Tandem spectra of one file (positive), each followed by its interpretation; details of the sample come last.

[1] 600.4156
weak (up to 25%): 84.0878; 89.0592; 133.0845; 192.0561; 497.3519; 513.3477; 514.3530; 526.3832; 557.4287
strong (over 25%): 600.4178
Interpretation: Fragments with one fitting formula: 89.0592 C4H9O2+. Eluted at 361 s.

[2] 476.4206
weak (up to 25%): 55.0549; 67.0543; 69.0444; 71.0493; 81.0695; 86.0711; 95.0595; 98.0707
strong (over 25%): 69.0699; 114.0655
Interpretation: Ion formula probably C29H54N3O2+. A better scan would help confirm this. Eluted at 380 s.
Annotated peaks: 114.0655 = C4H8N3O+; 98.0707 = C4H8N3+; 95.0595 = C5H7N2+; 86.0711 = C3H8N3+; 81.0695 = C6H9+; 71.0493 = C4H7O+; 69.0699 = C5H9+; 69.0444 = C3H5N2+; 67.0543 = C5H7+; 55.0549 = C4H7+

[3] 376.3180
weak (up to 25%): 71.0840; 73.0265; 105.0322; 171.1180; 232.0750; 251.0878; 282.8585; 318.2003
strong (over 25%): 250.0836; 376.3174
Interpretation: Ion formula probably C22H43NNaO2+. This ion alone may not settle the call. Eluted at 395 s.

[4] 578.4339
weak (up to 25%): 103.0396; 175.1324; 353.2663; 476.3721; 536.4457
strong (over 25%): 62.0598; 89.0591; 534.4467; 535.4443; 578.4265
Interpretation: Fragments with one fitting formula: 89.0591 C4H9O2+, 62.0598 C2H8NO+. Eluted at 360 s.

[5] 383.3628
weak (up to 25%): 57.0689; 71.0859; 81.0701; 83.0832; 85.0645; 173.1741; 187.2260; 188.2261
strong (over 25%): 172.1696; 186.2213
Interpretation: Ion C23H47N2O2+, likely [M+H]+ of C23H46N2O2; structure open. Eluted at 392 s.
Annotated peaks: 186.2213 = C12H28N+ (loss of C11H19NO2); 172.1696 = C10H22NO+; 85.0645 = C5H9O+; 81.0701 = C6H9+; 71.0859 = C5H11+; 57.0689 = C4H9+

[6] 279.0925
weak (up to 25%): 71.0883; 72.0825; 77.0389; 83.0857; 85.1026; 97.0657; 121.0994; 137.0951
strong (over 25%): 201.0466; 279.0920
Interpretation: Ion formula probably C18H16OP+. Eluted at 389 s.

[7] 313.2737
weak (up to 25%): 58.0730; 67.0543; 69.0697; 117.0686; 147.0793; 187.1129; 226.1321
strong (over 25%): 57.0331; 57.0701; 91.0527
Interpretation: Tentatively the lipid MG 16:0 (C19H38O4, [M+H-H2O]+). Eluted at 372 s.
Annotated peaks: 117.0686 = C9H9+ (loss of C10H28O3); 69.0697 = C5H9+; 67.0543 = C5H7+; 57.0701 = C4H9+; 57.0331 = C3H5O+

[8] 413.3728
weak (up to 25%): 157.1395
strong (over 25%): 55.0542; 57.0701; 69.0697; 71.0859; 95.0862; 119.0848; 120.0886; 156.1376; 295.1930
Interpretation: Candidate ion formulas, none certain: C24H49N2O3+ (64% of fragment height). Fragments with one fitting formula: 156.1376 C9H18NO+, 119.0848 C9H11+, 71.0859 C5H11+, 69.0697 C5H9+, 57.0701 C4H9+, 55.0542 C4H7+. Eluted at 378 s.

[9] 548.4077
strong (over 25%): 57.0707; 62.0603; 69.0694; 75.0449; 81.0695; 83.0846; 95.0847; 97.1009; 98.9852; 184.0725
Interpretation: Ion formula probably C29H59NO6P+. Eluted at 393 s.
Annotated peaks: 184.0725 = C5H15NO4P+; 97.1009 = C7H13+; 95.0847 = C7H11+; 83.0846 = C6H11+; 81.0695 = C6H9+; 69.0694 = C5H9+; 62.0603 = C2H8NO+

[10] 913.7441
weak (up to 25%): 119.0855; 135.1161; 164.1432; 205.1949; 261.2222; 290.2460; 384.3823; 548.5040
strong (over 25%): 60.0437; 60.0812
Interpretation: Fragments with one fitting formula: 164.1432 C11H18N+, 135.1161 C10H15+, 119.0855 C9H11+, 60.0812 C3H10N+, 60.0437 C2H6NO+. Eluted at 381 s.

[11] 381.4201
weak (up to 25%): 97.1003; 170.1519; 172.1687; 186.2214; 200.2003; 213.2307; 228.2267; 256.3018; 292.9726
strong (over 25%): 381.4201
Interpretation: Ion formula probably C25H53N2+. A better scan would help confirm this. Eluted at 369 s.

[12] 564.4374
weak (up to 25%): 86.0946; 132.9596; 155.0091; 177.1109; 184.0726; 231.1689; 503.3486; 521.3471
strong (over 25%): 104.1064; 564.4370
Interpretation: Probably LPC O-22:1, C30H62NO6P, as [M+H]+. Eluted at 385 s.
Annotated peaks: 564.4370 = C30H63NO6P+ precursor; 184.0726 = C5H15NO4P+; 155.0091 = C3H8O5P+; 104.1064 = C5H14NO+

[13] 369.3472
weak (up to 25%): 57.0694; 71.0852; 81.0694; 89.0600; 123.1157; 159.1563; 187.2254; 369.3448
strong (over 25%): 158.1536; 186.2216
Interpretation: Ion formula probably C22H45N2O2+. Eluted at 364 s.
Annotated peaks: 369.3448 = C22H45N2O2+ precursor; 186.2216 = C12H28N+ (loss of C10H17NO2); 158.1536 = C9H20NO+; 123.1157 = C9H15+; 81.0694 = C6H9+; 71.0852 = C5H11+; 57.0694 = C4H9+

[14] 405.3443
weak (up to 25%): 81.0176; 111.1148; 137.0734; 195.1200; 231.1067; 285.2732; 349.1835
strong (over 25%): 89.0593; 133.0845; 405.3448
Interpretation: Ion formula probably C23H46N2NaO2+. This ion alone may not settle the call. Eluted at 391 s.

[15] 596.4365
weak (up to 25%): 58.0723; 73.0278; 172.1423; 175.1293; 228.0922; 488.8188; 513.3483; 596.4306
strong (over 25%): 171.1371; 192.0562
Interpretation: Ion formula probably C30H62NO10+. Eluted at 371 s.
Annotated peaks: 596.4306 = C30H62NO10+ precursor; 192.0562 = C14H8O+•; 171.1371 = C10H19O2+; 73.0278 = C3H5O2+

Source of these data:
Species: Tunicata
Mass spectrometer: 6545 Q-TOF LC/MS
Preparation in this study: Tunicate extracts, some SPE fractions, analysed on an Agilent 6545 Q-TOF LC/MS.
Method: Agilent 6545 Q-TOF LC/MS
Material: tunicate
Project: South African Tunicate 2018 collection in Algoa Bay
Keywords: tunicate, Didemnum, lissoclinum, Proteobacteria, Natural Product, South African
